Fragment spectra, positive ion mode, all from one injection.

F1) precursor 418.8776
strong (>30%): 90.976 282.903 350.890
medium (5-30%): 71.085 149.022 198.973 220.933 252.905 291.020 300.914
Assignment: Likely inorganic or metal-containing ion. (p = 0.80). RT = 36 s

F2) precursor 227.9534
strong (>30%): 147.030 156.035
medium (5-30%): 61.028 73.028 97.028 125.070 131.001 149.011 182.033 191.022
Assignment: No confident formula. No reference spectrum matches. RT = 37 s

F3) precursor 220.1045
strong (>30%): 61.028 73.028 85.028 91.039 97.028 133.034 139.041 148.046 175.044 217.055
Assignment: C9H15N3NaO2+; most likely C9H15N3O2 as [M+Na]+. No structure assigned. Class: Carboxylic acids and derivatives. This scan alone may not settle the call. (p = 0.92). RT = 38 s.
Peak assignments: 148.046 C5H7N3NaO+ (loss of C4H8O); 97.028 C5H5O2+; 85.028 C4H5O2+; 73.028 C3H5O2+; 61.028 C2H5O2+
Possible structures for C9H15N3O2 [M+Na]+ (probability): Hercynine, C[N+](C)(C)C(Cc1cnc[nH]1)C(=O)[O-] 0.31; 2-[ethyl(methyl)amino]-3-(1H-imidazol-5-yl)propanoic acid, CCN(C)C(Cc1cnc[nH]1)C(=O)O 0.09; other 0.60

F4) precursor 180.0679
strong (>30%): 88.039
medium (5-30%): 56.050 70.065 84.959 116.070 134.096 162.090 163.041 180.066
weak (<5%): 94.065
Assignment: Best ion formula, uncertain: C6H14NO3S+. The call may need more than this one scan. (p = 0.84). RT = 40 s.
Peak assignments: 163.041 C6H11O3S+ (loss of NH3); 116.070 C5H10NO2+ (loss of CH4OS); 88.039 C3H6NO2+ (loss of C3H8OS); 70.065 C4H8N+; 56.050 C3H6N+

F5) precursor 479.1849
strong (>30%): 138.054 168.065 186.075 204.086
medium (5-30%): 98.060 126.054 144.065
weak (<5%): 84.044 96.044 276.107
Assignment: [M+H-H2O]+ of C19H32N2O13; probably (NAG)(NAM)-None, CC(=O)NC1C(OC2C(CO)OC(O)C(NC(C)=O)C2OC(C)C(=O)O)OC(CO)C(O)C1O or a near isomer. Class: Organooxygen compounds. (p = 0.82). RT = 43 s.
Peak assignments: 204.086 C8H14NO5+; 186.075 C8H12NO4+; 168.065 C8H10NO3+; 144.065 C6H10NO3+; 138.054 C7H8NO2+; 126.054 C6H8NO2+; 98.060 C5H8NO+
Possible structures (probability): (NAG)(NAM)-None, CC(=O)NC1C(OC2C(CO)OC(O)C(NC(C)=O)C2OC(C)C(=O)O)OC(CO)C(O)C1O as [M+H-H2O]+ 0.48; (NAG)(anNAM)-None, CC(=O)NC1C(OC2C3COC(O3)C(NC(C)=O)C2OC(C)C(=O)O)OC(CO)C(O)C1O as [M+H]+ 0.07; beta-MurNAc-(1->4)-GlcpNAc, CC(=O)NC1C(O)OC(CO)C(OC2OC(CO)C(O)C(OC(C)C(=O)O)C2NC(C)=O)C1O as [M+H-H2O]+ 0.07; CC(=O)NC1C(OC(=O)C(C)OC2C(O)C(CO)OC(O)C2NC(C)=O)OC(CO)C(O)C1O as [M+H-H2O]+ 0.03; other 0.35

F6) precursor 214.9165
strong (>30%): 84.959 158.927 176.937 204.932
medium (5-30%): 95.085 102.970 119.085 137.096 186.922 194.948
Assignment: Likely inorganic or metal-containing ion. (p = 0.80). RT = 47 s

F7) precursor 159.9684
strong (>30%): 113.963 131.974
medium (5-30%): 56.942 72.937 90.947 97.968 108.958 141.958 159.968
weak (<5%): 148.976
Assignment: Likely inorganic or metal-containing ion. (p = 0.80). RT = 49 s

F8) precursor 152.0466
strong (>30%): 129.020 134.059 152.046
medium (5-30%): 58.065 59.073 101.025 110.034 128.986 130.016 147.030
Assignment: By mass alone: 110.034 C4H4N3O+, 58.065 C3H8N+. No confident formula. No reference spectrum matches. RT = 54 s

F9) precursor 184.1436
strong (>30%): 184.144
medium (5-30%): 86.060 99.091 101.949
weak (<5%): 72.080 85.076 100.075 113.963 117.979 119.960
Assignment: Best ion formula, uncertain: C9H18N3O+. The call may need more than this one scan. (p = 0.83). RT = 55 s.
Peak assignments: 184.144 precursor; 100.075 C5H10NO+ (loss of C4H8N2); 99.091 C5H11N2+ (loss of C4H7NO); 86.060 C4H8NO+ (loss of C5H10N2); 85.076 C4H9N2+ (loss of C5H9NO); 72.080 C4H10N+

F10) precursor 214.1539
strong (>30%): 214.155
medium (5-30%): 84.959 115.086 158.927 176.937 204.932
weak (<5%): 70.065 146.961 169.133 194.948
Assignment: Best ion formula, uncertain: C10H20N3O2+. The call may need more than this one scan. RT = 55 s

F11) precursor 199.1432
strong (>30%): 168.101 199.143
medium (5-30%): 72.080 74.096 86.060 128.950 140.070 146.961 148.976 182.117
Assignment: C10H19N2O2+; most likely C10H18N2O2 as [M+H]+. No structure assigned. (p = 0.79). RT = 57 s.
Peak assignments: 199.143 precursor; 182.117 C10H16NO2+ (loss of NH3); 168.101 C9H14NO2+ (loss of CH5N); 140.070 C7H10NO2+ (loss of C3H9N); 86.060 C4H8NO+; 74.096 C4H12N+; 72.080 C4H10N+

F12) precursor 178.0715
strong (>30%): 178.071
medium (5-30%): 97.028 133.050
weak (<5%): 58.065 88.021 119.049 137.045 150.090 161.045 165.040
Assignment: C7H8N5O+; most likely C7H7N5O as [M+H]+. No structure assigned. RT = 61 s

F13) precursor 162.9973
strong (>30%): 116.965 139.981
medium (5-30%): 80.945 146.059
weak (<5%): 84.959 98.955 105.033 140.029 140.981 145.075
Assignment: Likely inorganic or metal-containing ion. (p = 0.80). RT = 69 s

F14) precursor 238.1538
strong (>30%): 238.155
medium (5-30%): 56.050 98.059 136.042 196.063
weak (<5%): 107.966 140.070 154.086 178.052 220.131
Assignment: By mass alone: 154.086 C8H12NO2+, 140.070 C7H10NO2+, 98.059 C5H8NO+, 56.050 C3H6N+. No confident formula. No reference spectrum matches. RT = 89 s

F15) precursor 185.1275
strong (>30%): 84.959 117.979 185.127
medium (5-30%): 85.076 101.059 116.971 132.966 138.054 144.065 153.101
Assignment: Composition C9H17N2O2+; not identified further. This ion alone may not settle the call. RT = 90 s

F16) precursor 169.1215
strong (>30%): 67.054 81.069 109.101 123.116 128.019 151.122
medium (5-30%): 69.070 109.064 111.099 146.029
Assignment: Losses from the precursor: CH2O2 to 123.116, C2H4O2 to 109.101. By mass alone: 123.116 C9H15+, 109.101 C8H13+, 109.064 C7H9O+, 81.069 C6H9+, 69.070 C5H9+, 67.054 C5H7+. No confident formula. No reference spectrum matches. RT = 93 s

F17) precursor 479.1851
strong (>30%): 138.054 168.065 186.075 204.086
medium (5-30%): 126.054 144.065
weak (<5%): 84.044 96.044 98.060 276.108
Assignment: [M+H-H2O]+ of C19H32N2O13; probably (NAG)(NAM)-None, CC(=O)NC1C(OC2C(CO)OC(O)C(NC(C)=O)C2OC(C)C(=O)O)OC(CO)C(O)C1O or a near isomer. Class: Organooxygen compounds. (p = 0.82). RT = 94 s.
Peak assignments: 204.086 C8H14NO5+; 186.075 C8H12NO4+; 168.065 C8H10NO3+; 144.065 C6H10NO3+; 138.054 C7H8NO2+; 126.054 C6H8NO2+; 98.060 C5H8NO+
Possible structures (probability): (NAG)(NAM)-None, CC(=O)NC1C(OC2C(CO)OC(O)C(NC(C)=O)C2OC(C)C(=O)O)OC(CO)C(O)C1O as [M+H-H2O]+ 0.48; (NAG)(anNAM)-None, CC(=O)NC1C(OC2C3COC(O3)C(NC(C)=O)C2OC(C)C(=O)O)OC(CO)C(O)C1O as [M+H]+ 0.07; beta-MurNAc-(1->4)-GlcpNAc, CC(=O)NC1C(O)OC(CO)C(OC2OC(CO)C(O)C(OC(C)C(=O)O)C2NC(C)=O)C1O as [M+H-H2O]+ 0.07; CC(=O)NC1C(OC(=O)C(C)OC2C(O)C(CO)OC(O)C2NC(C)=O)OC(CO)C(O)C1O as [M+H-H2O]+ 0.03; other 0.35

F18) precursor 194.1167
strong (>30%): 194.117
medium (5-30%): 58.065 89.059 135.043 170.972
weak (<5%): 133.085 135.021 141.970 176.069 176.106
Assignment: Best ion formula, uncertain: C11H16NO2+. (p = 0.66). RT = 100 s.
Peak assignments: 194.117 precursor; 176.106 C11H14NO+ (loss of H2O); 135.043 C8H7O2+ (loss of C3H9N); 58.065 C3H8N+
Possible structures for C11H16NO2 [M]+ (probability): (3-carboxyphenyl)methyl-trimethylazanium, C[N+](C)(C)Cc1cccc(C(=O)O)c1 0.47; (4-carboxyphenyl)methyl-trimethylazanium, C[N+](C)(C)Cc1ccc(C(=O)O)cc1 0.05; other 0.48

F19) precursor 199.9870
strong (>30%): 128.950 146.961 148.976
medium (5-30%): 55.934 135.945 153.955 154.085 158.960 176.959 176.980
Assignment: Likely inorganic or metal-containing ion. (p = 0.80). RT = 115 s

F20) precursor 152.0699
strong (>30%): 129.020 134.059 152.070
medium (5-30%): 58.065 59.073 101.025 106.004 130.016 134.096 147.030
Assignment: Composition C8H10NO2+; not identified further. RT = 115 s

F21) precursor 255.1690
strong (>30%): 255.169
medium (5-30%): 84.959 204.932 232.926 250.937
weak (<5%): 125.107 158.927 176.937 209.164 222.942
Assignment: Best ion formula, uncertain: C13H23N2O3+. This ion alone may not settle the call. RT = 124 s

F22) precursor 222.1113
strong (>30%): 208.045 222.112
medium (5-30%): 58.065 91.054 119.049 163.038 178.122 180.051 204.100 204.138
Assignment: C12H16NO3+; most likely C12H15NO3 as [M+H]+. No structure assigned. (p = 0.85). RT = 128 s.
Peak assignments: 222.112 precursor; 178.122 C11H16NO+ (loss of CO2); 163.038 C9H7O3+ (loss of C3H9N); 119.049 C8H7O+; 91.054 C7H7+; 58.065 C3H8N+

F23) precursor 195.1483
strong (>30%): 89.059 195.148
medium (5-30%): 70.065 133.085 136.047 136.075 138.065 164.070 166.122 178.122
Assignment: Best ion formula, uncertain: C11H19N2O+. This ion alone may not settle the call. RT = 134 s

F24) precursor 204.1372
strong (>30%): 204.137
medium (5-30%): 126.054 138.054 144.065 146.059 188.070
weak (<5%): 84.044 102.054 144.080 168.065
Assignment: Best ion formula, uncertain: C13H18NO+. This ion alone may not settle the call. RT = 146 s

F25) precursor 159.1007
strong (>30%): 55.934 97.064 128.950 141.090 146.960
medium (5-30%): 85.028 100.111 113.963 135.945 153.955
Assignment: Composition C8H15O3+; not identified further. Much of the strong signal is not assigned to this ion. RT = 158 s

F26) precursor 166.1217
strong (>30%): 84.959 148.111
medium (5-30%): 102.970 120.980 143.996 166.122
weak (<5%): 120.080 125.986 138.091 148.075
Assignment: Composition C10H16NO+; not identified further. Much of the strong signal is not assigned to this ion. RT = 163 s

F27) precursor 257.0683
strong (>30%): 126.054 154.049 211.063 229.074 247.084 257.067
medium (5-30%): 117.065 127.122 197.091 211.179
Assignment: Losses from the precursor: CO to 229.074, CH2O2 to 211.063. By mass alone: 154.049 C7H8NO3+, 126.054 C6H8NO2+, 117.065 C4H9N2O2+. No confident formula. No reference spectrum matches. RT = 165 s

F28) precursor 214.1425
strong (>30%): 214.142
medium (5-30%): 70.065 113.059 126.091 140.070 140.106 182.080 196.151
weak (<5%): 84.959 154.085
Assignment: C11H20NO3+; most likely C11H19NO3 as [M+H]+. No structure assigned. (p = 0.83). RT = 170 s.
Peak assignments: 214.142 precursor; 154.085 C8H12NO2+ (loss of C3H8O); 140.106 C8H14NO+ (loss of C3H6O2); 140.070 C7H10NO2+ (loss of C4H10O); 126.091 C7H12NO+ (loss of C4H8O2); 113.059 C6H9O2+; 70.065 C4H8N+

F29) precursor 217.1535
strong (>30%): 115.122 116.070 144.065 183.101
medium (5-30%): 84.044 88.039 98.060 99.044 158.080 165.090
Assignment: Best ion formula, uncertain: C10H21N2O3+. (p = 0.77). RT = 176 s.
Peak assignments: 158.080 C7H12NO3+ (loss of C3H9N); 144.065 C6H10NO3+ (loss of C4H11N); 116.070 C5H10NO2+; 115.122 C6H15N2+; 99.044 C5H7O2+; 98.060 C5H8NO+; 88.039 C3H6NO2+; 84.044 C4H6NO+

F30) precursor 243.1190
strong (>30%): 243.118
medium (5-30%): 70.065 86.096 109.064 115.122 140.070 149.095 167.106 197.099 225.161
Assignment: No confident formula. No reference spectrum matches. RT = 183 s

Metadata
Listed for the study as a whole: environmental samples, Synechococcus
Instrument: Q Exactive Plus
Study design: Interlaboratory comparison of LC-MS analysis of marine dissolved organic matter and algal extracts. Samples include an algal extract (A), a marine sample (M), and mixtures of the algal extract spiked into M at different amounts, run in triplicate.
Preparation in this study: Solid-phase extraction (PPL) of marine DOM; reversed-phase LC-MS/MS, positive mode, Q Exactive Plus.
Method: positive mode MS2, Q Exactive Plus
Material: algal extract
Data set: DOM Inter-Laboratory-LCMS-2021-Lab030
